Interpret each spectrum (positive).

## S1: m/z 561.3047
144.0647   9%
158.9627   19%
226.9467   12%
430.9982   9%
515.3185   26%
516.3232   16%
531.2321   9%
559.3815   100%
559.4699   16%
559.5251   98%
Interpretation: Formula: undetermined. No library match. RT 10.0 min.

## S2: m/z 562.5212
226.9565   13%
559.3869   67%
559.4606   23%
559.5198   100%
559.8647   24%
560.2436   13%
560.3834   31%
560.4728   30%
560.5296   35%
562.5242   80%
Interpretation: Ion formula probably C36H68NO3+. A better scan would help confirm this. RT 10.0 min.

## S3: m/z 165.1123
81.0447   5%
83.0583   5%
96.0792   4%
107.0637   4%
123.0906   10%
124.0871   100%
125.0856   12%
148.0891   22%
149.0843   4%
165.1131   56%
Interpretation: Ranked ion formulas (unconfirmed): C8H13N4+ (score 0.70, explains 44%). Top candidate: [M+H]+ of C8H12N4. If C8H13N4+: fragment formulas: 124.0871 C6H10N3+, 123.0906 C7H11N2+, 81.0447 C4H5N2+. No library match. RT 10.0 min.

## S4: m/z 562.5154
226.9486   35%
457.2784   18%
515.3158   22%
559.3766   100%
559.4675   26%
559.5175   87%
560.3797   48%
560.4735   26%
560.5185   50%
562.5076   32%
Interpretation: Ion formula probably C36H68NO3+. A better scan would help confirm this. Some main peaks are unassigned, so the spectrum may be mixed. RT 10.0 min.

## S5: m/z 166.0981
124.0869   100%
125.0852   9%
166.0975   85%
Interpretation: Likely formula C8H11N3O ([M+H]+, ion C8H12N3O+). A better scan would help confirm this. Estimated probability 0.82. RT 10.0 min.
Assigned peaks: 124.0869: C6H10N3+; 166.0975: C8H12N3O+ (precursor)

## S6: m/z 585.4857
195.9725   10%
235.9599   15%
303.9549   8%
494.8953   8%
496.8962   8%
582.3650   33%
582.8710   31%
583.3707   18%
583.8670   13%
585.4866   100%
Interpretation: The ion is C36H66NaO4+. A better scan would help confirm this. Some main peaks are unassigned, so the spectrum may be mixed. RT 10.1 min.

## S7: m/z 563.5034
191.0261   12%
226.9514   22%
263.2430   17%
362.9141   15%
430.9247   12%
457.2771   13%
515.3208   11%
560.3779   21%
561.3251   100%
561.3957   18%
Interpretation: The ion is C36H67O4+. A better scan would help confirm this. Some main peaks are unassigned, so the spectrum may be mixed. RT 10.1 min.

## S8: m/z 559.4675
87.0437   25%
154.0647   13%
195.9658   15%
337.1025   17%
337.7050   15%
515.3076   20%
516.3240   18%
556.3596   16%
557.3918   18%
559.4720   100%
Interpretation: Ion formula probably C36H63O4+. A better scan would help confirm this. RT 10.2 min.

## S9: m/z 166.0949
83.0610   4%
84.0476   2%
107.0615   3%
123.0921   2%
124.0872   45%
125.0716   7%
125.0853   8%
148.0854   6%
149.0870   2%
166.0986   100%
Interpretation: Neutral losses: H2O to 148.0854. By mass alone: 83.0610 C4H7N2+. Formula: undetermined. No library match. RT 10.2 min.

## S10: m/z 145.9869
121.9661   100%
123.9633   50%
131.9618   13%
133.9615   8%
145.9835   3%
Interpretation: Reads as inorganic or metal-containing ion. Estimated probability 0.80. RT 10.2 min.

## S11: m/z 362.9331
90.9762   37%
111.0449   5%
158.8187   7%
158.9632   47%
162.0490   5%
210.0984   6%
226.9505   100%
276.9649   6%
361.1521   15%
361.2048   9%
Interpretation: Reads as inorganic or metal-containing ion. A better scan would help confirm this. Estimated probability 0.58. RT 10.2 min.

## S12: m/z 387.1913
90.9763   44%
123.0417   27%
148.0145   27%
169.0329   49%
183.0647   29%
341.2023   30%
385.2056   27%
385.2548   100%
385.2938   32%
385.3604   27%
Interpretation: Formula: undetermined. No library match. RT 10.2 min.

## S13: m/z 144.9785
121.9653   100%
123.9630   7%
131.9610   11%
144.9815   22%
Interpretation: Reads as inorganic or metal-containing ion. Estimated probability 0.80. RT 10.3 min.

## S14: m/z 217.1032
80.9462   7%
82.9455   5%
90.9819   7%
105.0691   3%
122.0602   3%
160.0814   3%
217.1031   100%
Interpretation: Reads as inorganic or metal-containing ion. A better scan would help confirm this. Estimated probability 0.70. RT 10.3 min.

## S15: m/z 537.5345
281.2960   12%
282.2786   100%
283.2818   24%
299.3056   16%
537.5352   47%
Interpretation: Tentatively N-[2-(hexadecanoylamino)ethyl]hexadecanamide, CCCCCCCCCCCCCCCC(=O)NCCNC(=O)CCCCCCCCCCCCCCC or a related isomer (C34H68N2O2, [M+H]+). Class: Fatty Acyls. Estimated probability 0.68. RT 10.4 min.
Chance of each structure for C34H68N2O2 [M+H]+: 68% N-[2-(hexadecanoylamino)ethyl]hexadecanamide, CCCCCCCCCCCCCCCC(=O)NCCNC(=O)CCCCCCCCCCCCCCC; 32% not listed
Assigned peaks: 281.2960: C18H37N2+; 282.2786: C18H36NO+; 299.3056: C18H39N2O+; 537.5352: C34H69N2O2+ (precursor)

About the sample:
Organism or sample type: Homo sapiens
Acquired on: impact
Study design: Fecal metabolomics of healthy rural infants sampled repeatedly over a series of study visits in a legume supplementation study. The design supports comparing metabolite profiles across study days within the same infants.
Run details: extract: ethanol-water (9:1); method: C18 reverse phase, ESI positive, Maxis Impact HD; material: feces; time: day 0; clinical group: healthy
Project: Malawi Legume Study
